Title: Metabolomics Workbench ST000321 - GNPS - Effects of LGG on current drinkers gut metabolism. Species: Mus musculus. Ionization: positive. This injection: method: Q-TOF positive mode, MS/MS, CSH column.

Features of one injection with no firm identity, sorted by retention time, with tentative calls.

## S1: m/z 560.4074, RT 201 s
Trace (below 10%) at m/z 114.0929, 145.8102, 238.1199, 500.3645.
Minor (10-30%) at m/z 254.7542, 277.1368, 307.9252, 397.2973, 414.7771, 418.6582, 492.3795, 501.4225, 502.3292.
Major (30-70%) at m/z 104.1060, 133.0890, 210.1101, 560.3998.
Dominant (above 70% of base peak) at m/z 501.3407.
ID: Composition C28H60NNaO6P+; not identified further. This ion alone may not settle the call.

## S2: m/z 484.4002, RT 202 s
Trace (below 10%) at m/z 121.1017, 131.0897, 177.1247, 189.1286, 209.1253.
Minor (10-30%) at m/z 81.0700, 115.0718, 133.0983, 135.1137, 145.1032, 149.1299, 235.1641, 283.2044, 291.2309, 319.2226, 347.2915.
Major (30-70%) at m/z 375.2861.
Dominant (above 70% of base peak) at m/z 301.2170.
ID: Ion formula probably C28H54NO5+. Much of the strong signal is not assigned to this ion.

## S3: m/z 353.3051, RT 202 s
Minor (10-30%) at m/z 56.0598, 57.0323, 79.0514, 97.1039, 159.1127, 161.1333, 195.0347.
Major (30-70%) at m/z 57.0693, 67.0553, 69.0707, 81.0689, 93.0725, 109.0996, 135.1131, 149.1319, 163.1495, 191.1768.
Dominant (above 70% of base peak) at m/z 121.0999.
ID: Ion formula probably C22H41O3+.

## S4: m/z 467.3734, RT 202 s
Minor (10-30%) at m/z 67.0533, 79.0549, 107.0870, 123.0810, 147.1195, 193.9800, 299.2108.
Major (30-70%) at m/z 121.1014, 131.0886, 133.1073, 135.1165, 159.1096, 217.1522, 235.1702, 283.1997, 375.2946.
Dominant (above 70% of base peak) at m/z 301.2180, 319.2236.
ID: Ion formula probably C28H51O5+. Much of the strong signal is not assigned to this ion.

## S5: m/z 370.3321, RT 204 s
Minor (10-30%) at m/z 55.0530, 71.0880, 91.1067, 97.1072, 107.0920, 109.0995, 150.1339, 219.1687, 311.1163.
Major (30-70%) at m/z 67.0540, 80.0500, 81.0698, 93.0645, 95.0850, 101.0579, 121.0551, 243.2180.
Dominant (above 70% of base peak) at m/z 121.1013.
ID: Composition C22H44NO3+; not identified further. Much of the strong signal is not assigned to this ion.

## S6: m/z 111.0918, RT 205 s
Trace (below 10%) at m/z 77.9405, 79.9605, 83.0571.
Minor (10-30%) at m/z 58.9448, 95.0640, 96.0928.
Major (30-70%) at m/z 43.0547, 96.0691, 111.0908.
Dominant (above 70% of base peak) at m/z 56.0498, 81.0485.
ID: Composition C6H11N2+; not identified further.

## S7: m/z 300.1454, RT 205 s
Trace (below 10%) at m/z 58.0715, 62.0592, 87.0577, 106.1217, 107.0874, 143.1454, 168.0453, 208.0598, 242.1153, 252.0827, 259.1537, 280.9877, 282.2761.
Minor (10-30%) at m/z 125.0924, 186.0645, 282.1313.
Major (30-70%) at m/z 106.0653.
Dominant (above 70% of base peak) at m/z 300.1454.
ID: By mass alone: 106.0653 C7H8N+, 62.0592 C2H8NO+.

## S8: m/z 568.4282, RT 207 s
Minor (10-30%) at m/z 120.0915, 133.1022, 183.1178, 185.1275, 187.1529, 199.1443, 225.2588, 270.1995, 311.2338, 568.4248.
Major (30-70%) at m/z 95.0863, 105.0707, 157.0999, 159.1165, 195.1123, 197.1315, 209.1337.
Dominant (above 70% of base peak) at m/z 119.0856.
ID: By mass alone: 159.1165 C12H15+, 119.0856 C9H11+.

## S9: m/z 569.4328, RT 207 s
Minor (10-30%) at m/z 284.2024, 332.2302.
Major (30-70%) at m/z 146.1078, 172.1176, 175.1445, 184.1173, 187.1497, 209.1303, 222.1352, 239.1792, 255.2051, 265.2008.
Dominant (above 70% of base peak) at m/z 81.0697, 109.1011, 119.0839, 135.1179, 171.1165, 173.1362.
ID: Ion formula probably C35H57N2O4+.

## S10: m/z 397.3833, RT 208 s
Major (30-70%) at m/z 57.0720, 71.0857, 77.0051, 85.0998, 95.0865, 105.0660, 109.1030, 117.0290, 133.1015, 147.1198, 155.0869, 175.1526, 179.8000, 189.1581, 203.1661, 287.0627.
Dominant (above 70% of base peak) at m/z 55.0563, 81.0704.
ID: Composition C29H49+; not identified further. Much of the strong signal is not assigned to this ion.

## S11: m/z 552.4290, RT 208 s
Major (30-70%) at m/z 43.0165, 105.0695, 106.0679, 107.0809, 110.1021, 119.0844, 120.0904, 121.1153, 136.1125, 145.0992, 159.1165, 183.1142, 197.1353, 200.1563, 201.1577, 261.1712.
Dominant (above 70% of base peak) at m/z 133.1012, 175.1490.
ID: By mass alone: 159.1165 C12H15+, 136.1125 C9H14N+, 133.1012 C10H13+, 107.0809 C3H11N2O2+, 105.0695 C8H9+.

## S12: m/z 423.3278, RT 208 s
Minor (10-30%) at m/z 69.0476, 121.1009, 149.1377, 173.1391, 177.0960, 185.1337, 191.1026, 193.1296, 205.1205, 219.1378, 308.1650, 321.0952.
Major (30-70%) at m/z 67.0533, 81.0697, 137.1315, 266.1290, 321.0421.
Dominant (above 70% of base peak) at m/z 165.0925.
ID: By mass alone: 173.1391 C7H17N4O+, 137.1315 C10H17+, 121.1009 C9H13+, 81.0697 C6H9+, 67.0533 C5H7+.

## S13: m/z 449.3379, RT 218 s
Trace (below 10%) at m/z 82.9730, 236.2984, 278.1766, 432.3552.
Minor (10-30%) at m/z 82.9459, 102.9851, 430.6519.
Dominant (above 70% of base peak) at m/z 59.0601 [C2H7N2+].
ID: Ion formula probably C26H45N2O4+. Confidence 0.69.

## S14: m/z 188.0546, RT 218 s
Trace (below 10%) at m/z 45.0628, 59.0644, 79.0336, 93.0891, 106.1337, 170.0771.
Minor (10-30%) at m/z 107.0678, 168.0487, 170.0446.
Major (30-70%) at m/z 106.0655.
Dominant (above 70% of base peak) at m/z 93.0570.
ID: Mass differences fit H2O to 170.0446, HF to 168.0487.

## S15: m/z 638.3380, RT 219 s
Trace (below 10%) at m/z 57.0690 [C4H9+], 213.1610, 215.1445, 223.0507 [C11H12O3P+], 241.1937 [C18H25+], 243.1732, 510.1862, 622.3050 [C32H50NO7P2+ loss of CH4].
Minor (10-30%) at m/z 271.2067, 279.1153 [C22H15+], 335.1756, 453.1210 [C21H27O7P2+].
Major (30-70%) at m/z 565.2484 [C29H43O7P2+ loss of C4H11N].
Dominant (above 70% of base peak) at m/z 509.1845 [C25H35O7P2+], 621.3084 [C33H51O7P2+ loss of NH3].
ID: Ion formula probably C33H54NO7P2+. Confidence 0.59.
Structure candidates for C33H50O7P2 [M+NH4]+, most likely first: CC(C)(C)c1ccc(OP2OCC3(CO2)COP(=O)(Oc2ccc(C(C)(C)C)cc2C(C)(C)C)OC3)c(C(C)(C)C)c1 0.39 | none of these 0.61

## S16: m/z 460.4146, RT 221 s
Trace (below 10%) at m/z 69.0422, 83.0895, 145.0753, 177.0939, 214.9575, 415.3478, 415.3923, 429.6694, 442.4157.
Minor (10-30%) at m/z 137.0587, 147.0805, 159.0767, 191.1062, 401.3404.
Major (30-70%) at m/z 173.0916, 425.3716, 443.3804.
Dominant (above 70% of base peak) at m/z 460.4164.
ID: Ion formula probably C30H54NO2+. This scan alone may not settle the call.

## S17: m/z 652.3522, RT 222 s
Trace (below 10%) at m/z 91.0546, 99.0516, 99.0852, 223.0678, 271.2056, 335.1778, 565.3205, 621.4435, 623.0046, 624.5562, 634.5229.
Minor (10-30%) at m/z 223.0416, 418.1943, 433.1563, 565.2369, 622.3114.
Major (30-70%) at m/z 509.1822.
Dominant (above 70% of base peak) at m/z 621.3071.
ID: Mass differences fit CH5N to 621.3071. By mass alone: 91.0546 C7H7+.

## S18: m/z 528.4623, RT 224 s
Trace (below 10%) at m/z 89.0583, 111.1153, 196.1233, 254.2803, 254.3067, 492.4554.
Minor (10-30%) at m/z 57.0693 [C4H9+], 60.0424, 83.0840, 95.0899, 247.2365, 256.2257 [C15H30NO2+], 265.2433, 331.2823 [C19H39O4+].
Major (30-70%) at m/z 282.2775 [C18H36NO+], 300.2856.
Dominant (above 70% of base peak) at m/z 272.2206 [C15H30NO3+], 528.4616 [C31H62NO5+ precursor].
ID: Ion formula probably C31H62NO5+. Confidence 0.80.

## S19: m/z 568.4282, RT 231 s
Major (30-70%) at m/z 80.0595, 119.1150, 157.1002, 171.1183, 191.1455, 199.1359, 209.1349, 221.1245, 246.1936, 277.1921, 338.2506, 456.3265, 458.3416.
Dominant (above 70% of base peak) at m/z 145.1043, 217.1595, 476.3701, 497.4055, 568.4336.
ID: By mass alone: 157.1002 C12H13+.

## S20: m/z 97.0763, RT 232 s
Trace (below 10%) at m/z 42.3213.
Minor (10-30%) at m/z 62.2237, 83.6761, 89.7188.
Major (30-70%) at m/z 97.0726.
Dominant (above 70% of base peak) at m/z 56.0499 [C3H6N+ loss of C2H3N].
ID: Composition C5H9N2+; not identified further. This scan alone may not settle the call. Confidence 0.97.

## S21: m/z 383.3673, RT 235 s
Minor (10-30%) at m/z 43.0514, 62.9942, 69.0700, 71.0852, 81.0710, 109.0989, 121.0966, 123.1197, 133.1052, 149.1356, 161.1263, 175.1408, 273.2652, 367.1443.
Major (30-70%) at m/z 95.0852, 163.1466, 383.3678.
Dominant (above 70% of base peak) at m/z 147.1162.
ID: Composition C28H47+; not identified further.

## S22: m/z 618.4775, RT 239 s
Trace (below 10%) at m/z 67.0516, 86.0989, 195.0326 [C6H11O5S+], 252.2679 [C17H34N+], 333.2438 [C18H37O3S+], 376.2531, 397.3706.
Minor (10-30%) at m/z 43.0537 [C3H7+], 45.0456, 95.0825, 204.1148 [C13H16O2+•], 267.2287, 285.2781 [C18H37O2+], 335.2374 [C24H31O+], 352.2454.
Major (30-70%) at m/z 284.2554.
Dominant (above 70% of base peak) at m/z 334.2400 [C17H36NO3S+], 600.4628 [C34H66NO5S+ loss of H2O].
ID: Likely formula C34H67NO6S ([M+H]+, ion C34H68NO6S+). Class: Fatty Acyls. Confidence 0.89.
Structure candidates for C34H67NO6S [M+H]+, most likely first: CCCCCCC=CCCC(O)C(=O)NC(CS(=O)(=O)O)C(O)CCCCCCCCCCCCCCCCCCC 0.07 | CCCCCCCCCCCC=CCCCCCCCCC(O)C(=O)NC(CS(=O)(=O)O)C(O)CCCCCCCC 0.04 | CCCCCCCCCCCCC=CCCCCCCCCC(O)C(=O)NC(CS(=O)(=O)O)C(O)CCCCCCC 0.03 | CC(C)CCCCCCCC=CCCC(O)CC(=O)NC(CS(=O)(=O)O)C(O)CCCCCCCCCCCC(C)C 0.03 | CCCCCCCCC=CCCCCCCCCC(O)C(=O)NC(CS(=O)(=O)O)C(O)CCCCCCCCCCC 0.03 | none of these 0.80

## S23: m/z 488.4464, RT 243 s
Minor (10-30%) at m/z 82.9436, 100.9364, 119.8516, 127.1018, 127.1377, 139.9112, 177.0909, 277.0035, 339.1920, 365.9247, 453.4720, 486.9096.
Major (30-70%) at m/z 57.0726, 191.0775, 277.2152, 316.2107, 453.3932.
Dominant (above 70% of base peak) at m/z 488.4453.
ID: Ion formula probably C32H58NO2+. This scan alone may not settle the call. Much of the strong signal is not assigned to this ion.

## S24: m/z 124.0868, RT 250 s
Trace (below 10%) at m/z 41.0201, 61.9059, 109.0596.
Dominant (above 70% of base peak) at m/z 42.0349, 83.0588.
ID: Ion formula probably C6H10N3+.

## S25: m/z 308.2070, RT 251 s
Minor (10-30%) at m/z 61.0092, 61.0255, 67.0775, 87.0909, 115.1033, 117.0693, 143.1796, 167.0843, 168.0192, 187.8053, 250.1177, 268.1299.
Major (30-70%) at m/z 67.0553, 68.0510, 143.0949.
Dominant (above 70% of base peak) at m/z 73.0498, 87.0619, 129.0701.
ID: By mass alone: 143.1796 C10H23+, 87.0909 C4H11N2+.
